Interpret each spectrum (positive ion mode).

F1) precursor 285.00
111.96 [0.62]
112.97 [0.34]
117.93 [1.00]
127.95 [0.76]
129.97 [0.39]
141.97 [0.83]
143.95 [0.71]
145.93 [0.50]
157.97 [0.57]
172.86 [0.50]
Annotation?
Reads as inorganic or metal-containing ion. (p = 0.65). Retention time: 116 s.

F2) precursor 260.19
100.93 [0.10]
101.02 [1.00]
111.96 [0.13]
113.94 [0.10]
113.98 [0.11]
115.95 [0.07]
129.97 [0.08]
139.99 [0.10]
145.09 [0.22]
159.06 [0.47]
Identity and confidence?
Ion formula probably C13H26NO4+. (p = 0.55). Retention time: 290 s.

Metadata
Study design: Targeted metabolomics of mice samples associated with a PTSD model.
Run type: pooled QC
Study: Mice metabolomics PTSD disorder
MassIVE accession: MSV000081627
